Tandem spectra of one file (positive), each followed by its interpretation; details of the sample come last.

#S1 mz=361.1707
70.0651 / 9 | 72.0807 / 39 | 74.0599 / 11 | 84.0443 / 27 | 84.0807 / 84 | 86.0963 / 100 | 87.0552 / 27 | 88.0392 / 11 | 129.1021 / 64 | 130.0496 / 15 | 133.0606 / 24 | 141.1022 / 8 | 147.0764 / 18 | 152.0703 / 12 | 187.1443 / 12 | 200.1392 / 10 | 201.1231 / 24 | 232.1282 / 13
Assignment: Ion C14H25N4O7+, likely [M+H]+ of C14H24N4O7; structure open. (p = 0.95). It comes off at 1.3 min.
Ranked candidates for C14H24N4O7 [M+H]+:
  9% Glu-Val-Asn, CC(C)C(NC(=O)C(N)CCC(=O)O)C(=O)NC(CC(N)=O)C(=O)O
  3% Glu-Asn-Val, CC(C)C(NC(=O)C(CC(N)=O)NC(=O)C(N)CCC(=O)O)C(=O)O
  88% something else
Annotated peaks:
  232.1282 C9H18N3O4+
  201.1231 C9H17N2O3+
  200.1392 C9H18N3O2+
  187.1443 C9H19N2O2+
  152.0703 C8H10NO2+
  147.0764 C5H11N2O3+
  141.1022 C7H13N2O+
  133.0606 C4H9N2O3+
  130.0496 C5H8NO3+
  129.1021 C6H13N2O+
  88.0392 C3H6NO2+
  87.0552 C3H7N2O+
  86.0963 C5H12N+
  84.0807 C5H10N+
  84.0443 C4H6NO+
  74.0599 C3H8NO+
  72.0807 C4H10N+
  70.0651 C4H8N+

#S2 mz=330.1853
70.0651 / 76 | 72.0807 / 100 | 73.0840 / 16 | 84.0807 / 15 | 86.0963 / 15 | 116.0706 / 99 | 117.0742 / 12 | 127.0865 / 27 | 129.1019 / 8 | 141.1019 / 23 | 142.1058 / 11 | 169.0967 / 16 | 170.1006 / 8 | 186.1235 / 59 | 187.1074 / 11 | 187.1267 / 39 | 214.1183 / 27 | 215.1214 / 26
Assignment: [M+H]+ of C14H24N4O5; a weak lead is Asn-Val-Pro, CC(C)C(NC(=O)C(N)CC(N)=O)C(=O)N1CCCC1C(=O)O or something close to it. Class: Carboxylic acids and derivatives. The selected precursor is its M+1 isotope peak. (p = 0.55). It comes off at 2.3 min.

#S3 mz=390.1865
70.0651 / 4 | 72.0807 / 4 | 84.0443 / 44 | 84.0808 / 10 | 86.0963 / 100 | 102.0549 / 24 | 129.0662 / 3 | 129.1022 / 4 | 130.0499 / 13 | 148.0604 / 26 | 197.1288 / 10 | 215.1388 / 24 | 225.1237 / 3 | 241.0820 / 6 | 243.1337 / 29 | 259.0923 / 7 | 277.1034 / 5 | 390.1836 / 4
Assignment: [M+H]+ of C16H27N3O8; a weak lead is Leu-Glu-Glu, CC(C)CC(N)C(=O)NC(CCC(=O)O)C(=O)NC(CCC(=O)O)C(=O)O or something close to it. (p = 0.52). It comes off at 2.3 min.
Ranked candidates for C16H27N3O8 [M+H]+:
  40% Leu-Glu-Glu, CC(C)CC(N)C(=O)NC(CCC(=O)O)C(=O)NC(CCC(=O)O)C(=O)O
  6% Ile-Glu-Glu, CCC(C)C(N)C(=O)NC(CCC(=O)O)C(=O)NC(CCC(=O)O)C(=O)O
  54% something else
Annotated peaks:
  390.1836 C16H28N3O8+ precursor
  277.1034 C10H17N2O7+
  259.0923 C10H15N2O6+
  243.1337 C11H19N2O4+
  241.0820 C10H13N2O5+
  215.1388 C10H19N2O3+
  197.1288 C10H17N2O2+
  148.0604 C5H10NO4+
  130.0499 C5H8NO3+
  129.1022 C6H13N2O+
  102.0549 C4H8NO2+
  86.0963 C5H12N+
  84.0808 C5H10N+
  84.0443 C4H6NO+
  70.0651 C4H8N+

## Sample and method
Source: Mus musculus
Instrument: Q Exactive
Study design: Liver and fecal samples were collected from mice fed a low-protein diet or a balanced control diet across the lifespan. The study examines how protein undernutrition changes the fecal and liver metabolome.
Title: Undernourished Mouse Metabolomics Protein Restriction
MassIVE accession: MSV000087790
